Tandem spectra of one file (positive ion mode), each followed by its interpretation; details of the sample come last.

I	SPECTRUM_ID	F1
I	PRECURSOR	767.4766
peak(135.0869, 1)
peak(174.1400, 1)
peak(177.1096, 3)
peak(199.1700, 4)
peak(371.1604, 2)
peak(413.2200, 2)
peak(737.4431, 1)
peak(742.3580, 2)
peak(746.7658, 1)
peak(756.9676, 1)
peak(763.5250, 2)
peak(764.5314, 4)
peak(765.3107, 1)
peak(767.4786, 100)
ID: Ion formula probably C36H72NaO15+. This scan alone may not settle the call. Observed at 5.6 min.

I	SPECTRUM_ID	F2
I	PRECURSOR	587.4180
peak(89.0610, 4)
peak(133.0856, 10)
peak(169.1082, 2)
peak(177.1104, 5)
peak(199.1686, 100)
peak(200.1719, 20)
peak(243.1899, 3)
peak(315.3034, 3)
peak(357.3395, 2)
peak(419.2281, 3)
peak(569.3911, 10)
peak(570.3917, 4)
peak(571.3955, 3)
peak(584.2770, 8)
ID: Ranked ion formulas (unconfirmed): C33H55N4O5+ 0.11. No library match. Observed at 5.6 min.

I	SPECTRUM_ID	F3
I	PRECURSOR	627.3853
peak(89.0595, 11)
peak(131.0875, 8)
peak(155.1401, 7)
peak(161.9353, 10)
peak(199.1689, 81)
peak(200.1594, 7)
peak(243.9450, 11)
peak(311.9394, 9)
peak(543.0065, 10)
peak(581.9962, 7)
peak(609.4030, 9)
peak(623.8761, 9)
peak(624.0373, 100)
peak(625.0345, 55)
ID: Ion formula probably C35H56NaO8+. Another ion of the same compound would help confirm this. Much of the strong signal is not assigned to this ion. Observed at 5.6 min.

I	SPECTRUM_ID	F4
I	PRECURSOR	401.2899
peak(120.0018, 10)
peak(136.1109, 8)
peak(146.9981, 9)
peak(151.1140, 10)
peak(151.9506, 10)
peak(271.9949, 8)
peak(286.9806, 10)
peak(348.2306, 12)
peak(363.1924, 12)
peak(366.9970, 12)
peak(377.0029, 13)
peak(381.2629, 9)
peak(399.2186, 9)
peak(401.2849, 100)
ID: Ion formula probably C20H42NaO6+. Another ion of the same compound would help confirm this. Observed at 5.6 min.

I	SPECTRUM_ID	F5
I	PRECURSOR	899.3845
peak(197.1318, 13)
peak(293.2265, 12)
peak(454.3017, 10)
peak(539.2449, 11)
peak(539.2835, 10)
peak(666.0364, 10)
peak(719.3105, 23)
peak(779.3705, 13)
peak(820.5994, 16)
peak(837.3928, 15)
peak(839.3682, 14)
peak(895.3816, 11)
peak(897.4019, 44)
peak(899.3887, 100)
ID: Ion formula probably C41H64NaO20+. This scan alone may not settle the call. Observed at 5.7 min.

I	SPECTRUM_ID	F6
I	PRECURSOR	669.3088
peak(117.0682, 3)
peak(145.1001, 4) [C11H13+]
peak(169.1026, 3)
peak(227.1788, 12) [C17H23+]
peak(228.1821, 3)
peak(288.1990, 3)
peak(489.2395, 6)
peak(549.2662, 8)
peak(550.2676, 5)
peak(607.2978, 4) [C28H47O14+ (loss of C3H3Na)]
peak(609.2872, 25) [C29H46NaO12+ (loss of C2H4O2)]
peak(610.2916, 12)
peak(667.3272, 21)
peak(669.3112, 100) [precursor]
ID: Ion formula probably C31H50NaO14+. Observed at 5.7 min.

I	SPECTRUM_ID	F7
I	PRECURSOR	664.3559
peak(107.0836, 13)
peak(131.0846, 22) [C10H11+]
peak(159.1121, 12)
peak(199.0401, 11)
peak(227.1791, 100) [C17H23+]
peak(287.2001, 16) [C19H27O2+]
peak(347.2215, 19) [C21H31O4+]
peak(465.2840, 11) [C26H41O7+ (loss of C5H13NO7)]
peak(487.2652, 11) [C28H39O7+ (loss of C3H15NO7)]
peak(489.2394, 11)
peak(587.3118, 31)
peak(588.3171, 17)
peak(607.3270, 12)
peak(609.2935, 56)
ID: Ion formula probably C31H54NO14+. Another ion of the same compound would help confirm this. Observed at 5.7 min.

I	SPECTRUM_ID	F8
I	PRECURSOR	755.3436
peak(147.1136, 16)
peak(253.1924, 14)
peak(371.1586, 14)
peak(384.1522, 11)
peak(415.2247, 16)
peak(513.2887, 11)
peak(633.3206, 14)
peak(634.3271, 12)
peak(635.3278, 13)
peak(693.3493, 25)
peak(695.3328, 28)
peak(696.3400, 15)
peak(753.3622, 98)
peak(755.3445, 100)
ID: Ion formula probably C35H56NaO16+. Another ion of the same compound would help confirm this. Observed at 5.7 min.

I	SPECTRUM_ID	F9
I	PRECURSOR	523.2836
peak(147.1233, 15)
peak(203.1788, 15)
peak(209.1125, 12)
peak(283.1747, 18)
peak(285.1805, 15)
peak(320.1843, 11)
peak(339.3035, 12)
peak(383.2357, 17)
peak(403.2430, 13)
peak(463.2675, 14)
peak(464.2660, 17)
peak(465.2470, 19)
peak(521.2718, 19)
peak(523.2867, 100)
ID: Ion formula probably C26H44NaO9+. This scan alone may not settle the call. Observed at 5.8 min.

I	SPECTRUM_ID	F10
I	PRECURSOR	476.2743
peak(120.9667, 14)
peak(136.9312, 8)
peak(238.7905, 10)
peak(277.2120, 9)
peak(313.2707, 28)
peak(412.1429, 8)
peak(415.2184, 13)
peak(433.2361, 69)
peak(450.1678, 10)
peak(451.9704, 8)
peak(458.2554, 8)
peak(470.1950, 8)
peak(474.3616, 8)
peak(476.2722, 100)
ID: Ion formula probably C21H44NNaO7P+. This scan alone may not settle the call. Observed at 5.8 min.

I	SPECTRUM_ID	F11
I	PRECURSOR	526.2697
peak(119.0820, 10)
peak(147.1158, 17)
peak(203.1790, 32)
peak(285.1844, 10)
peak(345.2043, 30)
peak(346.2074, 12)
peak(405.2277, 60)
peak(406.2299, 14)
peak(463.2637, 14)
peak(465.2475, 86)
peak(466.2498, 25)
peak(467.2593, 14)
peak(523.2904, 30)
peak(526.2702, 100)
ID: Fragments with one fitting formula: 147.1158 C11H15+. Formula: undetermined. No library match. Observed at 5.8 min.

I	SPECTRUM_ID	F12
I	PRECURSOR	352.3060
peak(81.0709, 11)
peak(85.1029, 15)
peak(89.0591, 29)
peak(90.0601, 6)
peak(95.0856, 8) [C7H11+]
peak(133.0832, 17)
peak(151.1071, 8)
peak(155.0662, 7)
peak(177.1133, 12)
peak(195.1221, 100) [C8H19O5+ (loss of C10H23N)]
peak(196.1256, 7)
peak(294.1725, 7)
peak(335.2812, 61)
peak(336.2816, 10)
ID: Ion formula probably C18H42NO5+. This scan alone may not settle the call. Observed at 5.8 min.
Chance of each structure for C18H38O5 [M+NH4]+: 2-[2-[2-(2-decoxyethoxy)ethoxy]ethoxy]ethanol, CCCCCCCCCCOCCOCCOCCOCCO 27% | other 73%

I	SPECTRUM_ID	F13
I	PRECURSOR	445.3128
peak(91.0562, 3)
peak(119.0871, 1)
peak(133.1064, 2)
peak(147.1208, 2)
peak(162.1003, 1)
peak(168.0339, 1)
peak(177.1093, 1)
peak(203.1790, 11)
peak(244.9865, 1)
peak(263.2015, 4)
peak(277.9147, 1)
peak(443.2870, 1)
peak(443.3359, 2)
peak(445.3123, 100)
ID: Ion formula probably C22H46NaO7+. Another ion of the same compound would help confirm this. Observed at 5.8 min.

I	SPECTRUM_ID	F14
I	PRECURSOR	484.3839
peak(85.1008, 7) [C6H13+]
peak(89.0590, 37) [C4H9O2+]
peak(133.0865, 61) [C6H13O3+]
peak(177.1090, 23)
peak(221.1371, 6) [C10H21O5+]
peak(273.2426, 14)
peak(283.1745, 12) [C12H27O7+]
peak(309.0230, 6)
peak(327.1998, 57) [C14H31O8+ (loss of C10H23N)]
peak(451.6962, 6)
peak(467.3015, 8)
peak(467.3584, 100) [C24H51O8+ (loss of NH3)]
peak(468.3648, 16)
peak(484.3864, 89) [precursor]
ID: Tentatively CCCCCCCCCCOCCOCCOCCOCCOCCOCCOCCO or a related isomer (C24H50O8, [M+NH4]+). Class: Organooxygen compounds. Observed at 5.9 min.
Chance of each structure for C24H50O8 [M+NH4]+: CCCCCCCCCCOCCOCCOCCOCCOCCOCCOCCO 55% | CC(C)CCCCCCCOCCOCCOCCOCCOCCOCCOCCO 6% | other 39%

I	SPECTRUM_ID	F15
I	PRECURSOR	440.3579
peak(89.0609, 16)
peak(133.0845, 37)
peak(141.1619, 7)
peak(177.1148, 12) [C11H15NO+•]
peak(221.1388, 9) [C10H21O5+]
peak(229.2149, 12) [C14H29O2+]
peak(283.1731, 41) [C12H27O7+ (loss of C10H23N)]
peak(319.1884, 9)
peak(380.2128, 13)
peak(385.1786, 8)
peak(423.3321, 100) [C22H47O7+ (loss of NH3)]
peak(424.3399, 19)
peak(425.3396, 9)
peak(440.3558, 23) [precursor]
ID: Ion C22H50NO7+, likely [M+NH4]+ of C22H46O7; structure open. Class: Organooxygen compounds. This scan alone may not settle the call. Observed at 5.9 min.
Chance of each structure for C22H46O7 [M+NH4]+: CCCCCCCCCCOCCOCCOCCOCCOCCOCCO 37% | CCCCCCCCC(C)OCCOCCOCCOCCOCCOCCO (in silico) 4% | CCCCCC(CCC)COCCOCCOCCOCCOCCOCCO 4% | other 55%

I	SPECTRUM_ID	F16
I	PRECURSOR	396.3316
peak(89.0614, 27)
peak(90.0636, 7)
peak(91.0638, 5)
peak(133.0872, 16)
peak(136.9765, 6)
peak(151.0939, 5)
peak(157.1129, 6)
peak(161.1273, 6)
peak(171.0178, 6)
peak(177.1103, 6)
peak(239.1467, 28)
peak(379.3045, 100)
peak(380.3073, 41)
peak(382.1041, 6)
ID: Ion formula C20H46NO6+; adduct and structure open. This scan alone may not settle the call. Observed at 5.9 min.

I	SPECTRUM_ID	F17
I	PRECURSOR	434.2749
peak(121.0996, 26)
peak(124.0864, 10)
peak(135.1152, 13)
peak(149.1294, 11)
peak(177.1640, 100) [C13H21+]
peak(178.1339, 14) [C12H18O+•]
peak(178.1672, 24)
peak(187.8164, 12)
peak(194.0234, 12)
peak(297.2093, 19) [C20H27NO+•]
peak(298.2098, 11)
peak(345.1633, 10)
peak(357.2257, 83) [C19H33O6+ (loss of C2H7NO2)]
peak(358.2449, 20)
ID: Ion formula probably C21H40NO8+. Observed at 5.9 min.

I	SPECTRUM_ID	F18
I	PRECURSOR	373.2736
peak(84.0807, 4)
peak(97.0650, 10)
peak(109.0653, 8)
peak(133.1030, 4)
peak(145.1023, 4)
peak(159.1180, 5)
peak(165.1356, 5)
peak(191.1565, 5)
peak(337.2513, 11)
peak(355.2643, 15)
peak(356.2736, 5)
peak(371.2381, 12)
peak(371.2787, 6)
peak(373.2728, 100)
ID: Neutral losses: 2 H2O to 337.2513. Fragments with one fitting formula: 109.0653 C7H9O+, 97.0650 C6H9O+, 84.0807 C5H10N+. Formula: undetermined. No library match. Observed at 5.9 min.

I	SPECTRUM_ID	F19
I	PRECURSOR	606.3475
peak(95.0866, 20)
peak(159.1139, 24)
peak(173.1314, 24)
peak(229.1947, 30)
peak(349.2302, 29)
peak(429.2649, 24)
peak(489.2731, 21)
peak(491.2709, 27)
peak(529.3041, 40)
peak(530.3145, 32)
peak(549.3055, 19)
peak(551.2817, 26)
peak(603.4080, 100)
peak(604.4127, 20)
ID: Ion formula probably C29H52NO12+. This scan alone may not settle the call. Observed at 5.9 min.

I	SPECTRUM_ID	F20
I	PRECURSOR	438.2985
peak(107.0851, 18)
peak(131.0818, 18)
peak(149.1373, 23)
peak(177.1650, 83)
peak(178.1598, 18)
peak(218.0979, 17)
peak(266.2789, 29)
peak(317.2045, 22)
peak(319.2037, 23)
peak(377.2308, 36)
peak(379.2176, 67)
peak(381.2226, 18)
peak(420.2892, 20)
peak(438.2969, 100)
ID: Ion formula C21H45NO6P+; adduct and structure open. This scan alone may not settle the call. Observed at 6.0 min.

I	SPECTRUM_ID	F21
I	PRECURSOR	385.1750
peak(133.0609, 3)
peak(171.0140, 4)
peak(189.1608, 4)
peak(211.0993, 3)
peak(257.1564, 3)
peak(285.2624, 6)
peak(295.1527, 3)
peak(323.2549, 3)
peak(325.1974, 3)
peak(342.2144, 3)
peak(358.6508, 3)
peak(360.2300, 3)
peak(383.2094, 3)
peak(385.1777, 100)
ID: Ion formula probably C21H25N2O5+. This scan alone may not settle the call. Observed at 6.0 min.

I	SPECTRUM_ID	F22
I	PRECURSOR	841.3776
peak(183.1151, 6)
peak(279.2104, 16) [C21H27+]
peak(339.2376, 10) [C16H35O7+]
peak(396.7315, 5)
peak(601.2977, 6) [C31H46NaO10+]
peak(721.3370, 10)
peak(722.3324, 5)
peak(775.3340, 5)
peak(779.3727, 7) [C36H59O18+ (loss of C3H3Na)]
peak(781.3596, 15) [C37H58NaO16+ (loss of C2H4O2)]
peak(782.3430, 6)
peak(783.3704, 8)
peak(839.3962, 33)
peak(841.3892, 100) [precursor]
ID: Ion formula probably C39H62NaO18+. Another ion of the same compound would help confirm this. Observed at 6.0 min.

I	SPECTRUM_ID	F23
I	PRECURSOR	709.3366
peak(93.0666, 14)
peak(145.1080, 11)
peak(176.1534, 10)
peak(187.1500, 11)
peak(301.2116, 12) [C18H30NaO2+]
peak(327.2008, 15) [C14H31O8+]
peak(385.1787, 12)
peak(409.2387, 13)
peak(469.2457, 15)
peak(519.3129, 17)
peak(589.2964, 20)
peak(590.3011, 12) [C30H47NaO10+•]
peak(707.4296, 11)
peak(709.3401, 100) [precursor]
ID: Ion formula probably C34H54NaO14+. This scan alone may not settle the call. Observed at 6.0 min.

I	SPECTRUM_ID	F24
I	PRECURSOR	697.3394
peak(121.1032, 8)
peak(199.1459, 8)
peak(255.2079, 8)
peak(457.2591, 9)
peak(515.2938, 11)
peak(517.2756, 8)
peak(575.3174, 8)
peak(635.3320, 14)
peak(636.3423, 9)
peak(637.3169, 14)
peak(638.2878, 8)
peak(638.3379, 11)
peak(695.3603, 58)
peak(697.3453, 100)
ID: Neutral losses: C2H4O2 to 637.3169, C6H12O6 to 517.2756. Formula: undetermined. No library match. Observed at 6.0 min.

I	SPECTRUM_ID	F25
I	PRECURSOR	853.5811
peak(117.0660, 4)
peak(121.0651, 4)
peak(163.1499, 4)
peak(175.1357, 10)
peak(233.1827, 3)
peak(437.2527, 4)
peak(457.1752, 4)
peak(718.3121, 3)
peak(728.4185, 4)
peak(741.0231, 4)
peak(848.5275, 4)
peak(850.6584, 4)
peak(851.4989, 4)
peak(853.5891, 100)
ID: Ion formula probably C42H86NaO15+. Another ion of the same compound would help confirm this. Observed at 6.1 min.

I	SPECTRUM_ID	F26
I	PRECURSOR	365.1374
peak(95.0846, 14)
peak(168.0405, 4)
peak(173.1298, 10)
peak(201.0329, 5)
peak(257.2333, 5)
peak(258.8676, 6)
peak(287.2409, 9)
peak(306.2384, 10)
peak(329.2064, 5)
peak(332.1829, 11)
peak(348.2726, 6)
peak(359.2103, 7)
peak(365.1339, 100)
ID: Ion formula probably C20H22NaO5+. Another ion of the same compound would help confirm this. Observed at 6.1 min.

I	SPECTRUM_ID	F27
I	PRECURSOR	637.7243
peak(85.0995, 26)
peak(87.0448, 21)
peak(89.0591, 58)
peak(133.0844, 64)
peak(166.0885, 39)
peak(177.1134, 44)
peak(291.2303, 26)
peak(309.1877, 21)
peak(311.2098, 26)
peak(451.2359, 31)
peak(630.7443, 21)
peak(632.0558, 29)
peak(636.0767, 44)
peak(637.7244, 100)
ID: Fragments with one fitting formula: 89.0591 C4H9O2+, 87.0448 C4H7O2+. Formula: undetermined. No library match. Observed at 6.1 min.

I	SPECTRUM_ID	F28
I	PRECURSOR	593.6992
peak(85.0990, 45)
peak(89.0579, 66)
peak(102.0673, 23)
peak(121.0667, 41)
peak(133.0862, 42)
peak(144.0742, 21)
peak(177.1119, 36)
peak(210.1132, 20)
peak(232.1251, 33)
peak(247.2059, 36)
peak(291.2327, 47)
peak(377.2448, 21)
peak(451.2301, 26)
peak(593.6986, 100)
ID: Fragments with one fitting formula: 133.0862 C6H13O3+. Formula: undetermined. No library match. Observed at 6.1 min.

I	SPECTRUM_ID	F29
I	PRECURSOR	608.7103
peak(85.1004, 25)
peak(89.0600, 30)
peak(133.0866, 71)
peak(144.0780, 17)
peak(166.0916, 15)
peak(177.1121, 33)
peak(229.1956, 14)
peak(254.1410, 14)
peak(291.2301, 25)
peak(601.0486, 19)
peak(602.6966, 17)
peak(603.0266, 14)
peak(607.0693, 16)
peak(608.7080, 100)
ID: Fragments with one fitting formula: 133.0866 C6H13O3+, 89.0600 C4H9O2+, 85.1004 C6H13+. Formula: undetermined. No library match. Observed at 6.1 min.

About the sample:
Source: Homo sapiens
Instrument: maXis
Study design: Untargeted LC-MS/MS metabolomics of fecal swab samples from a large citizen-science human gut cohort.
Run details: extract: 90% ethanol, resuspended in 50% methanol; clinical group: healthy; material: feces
Title: AmericanGut3K dataset
